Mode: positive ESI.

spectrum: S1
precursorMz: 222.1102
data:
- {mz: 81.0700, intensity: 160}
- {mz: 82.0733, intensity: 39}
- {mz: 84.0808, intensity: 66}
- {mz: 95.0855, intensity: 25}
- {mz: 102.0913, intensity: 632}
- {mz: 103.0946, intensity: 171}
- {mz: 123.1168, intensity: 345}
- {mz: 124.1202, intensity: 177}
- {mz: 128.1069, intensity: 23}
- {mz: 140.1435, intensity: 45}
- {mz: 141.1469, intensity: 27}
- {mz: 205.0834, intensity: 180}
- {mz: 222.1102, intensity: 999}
Precursor loses NH3 to 205.0834. Fragments with one fitting formula: 123.1168 C9H15+, 102.0913 C5H12NO+, 84.0808 C5H10N+, 81.0700 C6H9+. Candidate ion formulas, none certain: C10H17NNaO3+ (62% of fragment height); C10H15F3NO+ (62% of fragment height). Retention time: 92 s.

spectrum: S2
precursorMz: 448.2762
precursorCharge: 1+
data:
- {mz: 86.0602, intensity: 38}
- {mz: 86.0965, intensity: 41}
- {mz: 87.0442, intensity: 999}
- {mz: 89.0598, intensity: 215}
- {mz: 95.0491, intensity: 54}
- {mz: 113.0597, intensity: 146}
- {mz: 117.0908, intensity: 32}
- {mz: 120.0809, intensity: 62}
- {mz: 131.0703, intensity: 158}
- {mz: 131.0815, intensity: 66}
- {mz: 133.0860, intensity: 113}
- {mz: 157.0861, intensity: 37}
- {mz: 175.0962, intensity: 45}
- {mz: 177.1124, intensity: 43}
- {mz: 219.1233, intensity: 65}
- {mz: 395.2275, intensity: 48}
Ion formula probably C18H42NO11+. Retention time: 117 s.
Peaks:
  87.0442 C4H7O2+
  89.0598 C4H9O2+
  95.0491 C6H7O+
  113.0597 C6H9O2+
  131.0703 C6H11O3+
  133.0860 C6H13O3+
  175.0962 C8H15O4+
  177.1124 C8H17O4+
  219.1233 C10H19O5+
  395.2275 C18H35O9+

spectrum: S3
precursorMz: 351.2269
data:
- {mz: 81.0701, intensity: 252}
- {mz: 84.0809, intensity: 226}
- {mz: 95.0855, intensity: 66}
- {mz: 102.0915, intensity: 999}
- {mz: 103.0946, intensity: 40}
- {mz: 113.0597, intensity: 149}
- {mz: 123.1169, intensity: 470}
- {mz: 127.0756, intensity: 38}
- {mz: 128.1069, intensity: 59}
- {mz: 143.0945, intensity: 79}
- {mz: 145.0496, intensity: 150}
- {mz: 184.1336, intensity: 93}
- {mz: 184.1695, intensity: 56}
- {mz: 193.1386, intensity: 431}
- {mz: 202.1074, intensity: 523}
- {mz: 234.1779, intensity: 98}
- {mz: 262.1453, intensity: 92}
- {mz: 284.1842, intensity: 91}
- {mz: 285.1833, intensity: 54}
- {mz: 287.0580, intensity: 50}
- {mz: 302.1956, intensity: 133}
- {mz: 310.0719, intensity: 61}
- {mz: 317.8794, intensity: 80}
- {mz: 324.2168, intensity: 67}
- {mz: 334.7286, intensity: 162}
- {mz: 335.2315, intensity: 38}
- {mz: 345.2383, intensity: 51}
Ion formula probably C19H31N2O4+. Retention time: 193 s.
Possible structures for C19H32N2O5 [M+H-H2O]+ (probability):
  O=C(O)CCCCCCC1C(=O)NC(=O)N1CCC(O)C1CCCCC1: 26%
  other: 74%
Peaks:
  81.0701 C6H9+
  84.0809 C5H10N+
  95.0855 C7H11+
  102.0915 C5H12NO+
  113.0597 C6H9O2+
  123.1169 C9H15+
  128.1069 C7H14NO+
  145.0496 C6H9O4+
  184.1336 C10H18NO2+
  184.1695 C11H22NO+
  202.1074 C9H16NO4+
  284.1842 C15H26NO4+
  324.2168 C18H30NO4+

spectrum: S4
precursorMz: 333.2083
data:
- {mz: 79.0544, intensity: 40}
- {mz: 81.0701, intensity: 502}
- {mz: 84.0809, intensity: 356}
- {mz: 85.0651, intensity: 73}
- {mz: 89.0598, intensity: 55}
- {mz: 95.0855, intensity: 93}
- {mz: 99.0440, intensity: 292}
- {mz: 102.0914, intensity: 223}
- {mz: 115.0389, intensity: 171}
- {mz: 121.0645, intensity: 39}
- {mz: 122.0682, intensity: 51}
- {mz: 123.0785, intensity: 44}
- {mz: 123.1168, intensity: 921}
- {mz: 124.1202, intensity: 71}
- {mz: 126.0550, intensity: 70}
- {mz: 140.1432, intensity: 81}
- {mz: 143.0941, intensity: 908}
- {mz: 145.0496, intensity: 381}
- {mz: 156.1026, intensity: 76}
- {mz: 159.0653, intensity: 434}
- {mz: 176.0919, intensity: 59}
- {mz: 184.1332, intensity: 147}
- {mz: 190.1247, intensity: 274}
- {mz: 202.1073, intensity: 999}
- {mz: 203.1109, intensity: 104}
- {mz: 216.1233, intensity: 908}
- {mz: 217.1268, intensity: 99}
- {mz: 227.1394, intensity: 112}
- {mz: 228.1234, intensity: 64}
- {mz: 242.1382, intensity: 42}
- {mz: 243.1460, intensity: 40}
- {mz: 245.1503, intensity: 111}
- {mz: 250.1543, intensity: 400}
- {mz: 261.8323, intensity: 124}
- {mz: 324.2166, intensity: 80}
Fragments with one fitting formula: 140.1432 C9H18N+, 126.0550 C6H8NO2+, 123.1168 C9H15+, 115.0389 C5H7O3+, 102.0914 C5H12NO+, 99.0440 C5H7O2+, 95.0855 C7H11+, 89.0598 C4H9O2+, 85.0651 C5H9O+, 84.0809 C5H10N+, 81.0701 C6H9+. Retention time: 184 s.

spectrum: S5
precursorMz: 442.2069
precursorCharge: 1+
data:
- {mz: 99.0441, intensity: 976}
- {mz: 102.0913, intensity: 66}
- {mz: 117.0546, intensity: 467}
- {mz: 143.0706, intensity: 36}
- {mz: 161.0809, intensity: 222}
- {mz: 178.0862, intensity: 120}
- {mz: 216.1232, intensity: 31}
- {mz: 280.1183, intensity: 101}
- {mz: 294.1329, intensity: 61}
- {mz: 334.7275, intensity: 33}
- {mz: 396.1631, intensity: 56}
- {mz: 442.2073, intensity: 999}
Ion formula probably C21H32NO9+. Retention time: 187 s.
Peaks:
  99.0441 C5H7O2+
  102.0913 C5H12NO+
  117.0546 C5H9O3+
  161.0809 C7H13O4+
  178.0862 C10H12NO2+
  280.1183 C14H18NO5+
  294.1329 C15H20NO5+
  442.2073 precursor

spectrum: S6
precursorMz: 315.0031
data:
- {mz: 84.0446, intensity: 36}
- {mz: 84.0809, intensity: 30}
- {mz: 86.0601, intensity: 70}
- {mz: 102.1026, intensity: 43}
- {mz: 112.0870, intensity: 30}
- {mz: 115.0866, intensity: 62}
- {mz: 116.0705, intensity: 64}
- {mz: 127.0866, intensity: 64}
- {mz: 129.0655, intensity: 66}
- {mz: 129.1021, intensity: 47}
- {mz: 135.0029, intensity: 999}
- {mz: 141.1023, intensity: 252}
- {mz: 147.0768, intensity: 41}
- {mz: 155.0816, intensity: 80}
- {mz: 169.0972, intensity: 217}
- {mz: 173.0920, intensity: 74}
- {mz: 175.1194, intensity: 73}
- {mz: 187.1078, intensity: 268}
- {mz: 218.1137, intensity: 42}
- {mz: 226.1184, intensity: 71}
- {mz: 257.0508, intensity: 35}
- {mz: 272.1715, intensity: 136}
Fragments with one fitting formula: 86.0601 C4H8NO+. Retention time: 23 s.

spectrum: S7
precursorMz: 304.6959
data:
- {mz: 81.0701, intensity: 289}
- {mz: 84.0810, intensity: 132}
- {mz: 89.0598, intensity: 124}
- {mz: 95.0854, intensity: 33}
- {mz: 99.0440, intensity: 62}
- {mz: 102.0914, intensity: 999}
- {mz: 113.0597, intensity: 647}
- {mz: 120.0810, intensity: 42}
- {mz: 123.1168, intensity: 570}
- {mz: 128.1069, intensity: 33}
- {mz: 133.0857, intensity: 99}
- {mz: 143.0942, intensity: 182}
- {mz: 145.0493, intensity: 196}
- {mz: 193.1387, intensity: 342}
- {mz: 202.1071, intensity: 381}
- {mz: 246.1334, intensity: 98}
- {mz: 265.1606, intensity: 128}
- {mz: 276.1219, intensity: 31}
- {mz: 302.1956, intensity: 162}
Fragments with one fitting formula: 102.0914 C5H12NO+, 99.0440 C5H7O2+, 89.0598 C4H9O2+, 84.0810 C5H10N+, 81.0701 C6H9+. Retention time: 143 s.

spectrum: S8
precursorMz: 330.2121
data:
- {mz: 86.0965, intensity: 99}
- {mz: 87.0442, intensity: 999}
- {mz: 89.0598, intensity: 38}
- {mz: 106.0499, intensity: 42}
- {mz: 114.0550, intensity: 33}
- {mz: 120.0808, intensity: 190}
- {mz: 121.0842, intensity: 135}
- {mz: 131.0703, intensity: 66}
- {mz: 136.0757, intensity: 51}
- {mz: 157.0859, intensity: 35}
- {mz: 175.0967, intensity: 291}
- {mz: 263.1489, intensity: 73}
Fragments with one fitting formula: 120.0808 C8H10N+, 87.0442 C4H7O2+, 86.0965 C5H12N+. Retention time: 99 s.

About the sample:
Organism or sample type: Homo sapiens
Instrument: Q Exactive
This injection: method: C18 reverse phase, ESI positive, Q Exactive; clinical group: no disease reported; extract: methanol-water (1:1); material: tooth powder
Data set: phase2 1000 teeth
Keywords: Teeth, Stains
